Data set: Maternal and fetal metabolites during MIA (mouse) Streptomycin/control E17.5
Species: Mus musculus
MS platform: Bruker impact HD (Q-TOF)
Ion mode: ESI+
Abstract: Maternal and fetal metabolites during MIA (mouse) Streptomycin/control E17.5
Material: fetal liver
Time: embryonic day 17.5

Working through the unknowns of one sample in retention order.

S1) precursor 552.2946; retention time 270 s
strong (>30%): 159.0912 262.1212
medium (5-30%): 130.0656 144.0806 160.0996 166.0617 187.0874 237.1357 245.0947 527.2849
By mass alone: 144.0806 C10H10N+, 130.0656 C9H8N+. Possible markers: 130.0656 (indole methylene). No formula scored well. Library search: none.

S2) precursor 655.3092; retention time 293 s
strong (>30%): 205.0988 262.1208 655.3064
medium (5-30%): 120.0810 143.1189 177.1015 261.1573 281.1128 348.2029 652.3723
Ion formula probably C32H43N6O9+. (p = 0.67).
Peaks: 655.3064: C32H43N6O9+ precursor; 205.0988: C11H13N2O2+; 177.1015: C10H13N2O+; 143.1189: C7H15N2O+; 120.0810: C8H10N+
Structure candidates for C32H42N6O9 [M+H]+, most likely first: 0.39 CC(C)CC(NC(=O)CNC(=O)C(Cc1ccccc1)NC(=O)CN)C(=O)NC(Cc1ccccc1)C(=O)NC(CC(=O)O)C(=O)O; 0.05 CC(C)C(NC(=O)C(Cc1ccccc1)NC(=O)C(CCC(=O)O)NC(=O)C(N)Cc1ccccc1)C(=O)NCC(=O)NCC(=O)O; 0.56 other

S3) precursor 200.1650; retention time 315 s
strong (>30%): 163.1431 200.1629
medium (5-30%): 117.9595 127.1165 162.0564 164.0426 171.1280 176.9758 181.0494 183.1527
No formula scored well. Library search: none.

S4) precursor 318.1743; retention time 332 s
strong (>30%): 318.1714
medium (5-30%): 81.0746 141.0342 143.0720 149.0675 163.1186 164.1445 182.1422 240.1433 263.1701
By mass alone: 164.1445 C11H18N+. No formula scored well. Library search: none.

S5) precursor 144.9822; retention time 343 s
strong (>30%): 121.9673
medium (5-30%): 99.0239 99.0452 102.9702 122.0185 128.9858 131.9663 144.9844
Reads as inorganic or metal-containing ion. (p = 0.80)

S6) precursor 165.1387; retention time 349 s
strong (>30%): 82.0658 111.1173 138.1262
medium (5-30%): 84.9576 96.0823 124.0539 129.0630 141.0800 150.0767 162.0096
Ion formula probably C10H17N2+. The call may need more than this one scan. (p = 0.51).
Peaks: 138.1262: C9H16N+; 111.1173: C8H15+; 82.0658: C5H8N+

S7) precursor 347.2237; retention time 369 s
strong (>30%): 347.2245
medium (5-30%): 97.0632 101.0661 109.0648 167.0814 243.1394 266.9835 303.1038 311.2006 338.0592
Ion formula probably C21H31O4+.

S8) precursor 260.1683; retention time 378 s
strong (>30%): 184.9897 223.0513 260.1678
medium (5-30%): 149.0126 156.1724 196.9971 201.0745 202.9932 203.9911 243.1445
No formula scored well. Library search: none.
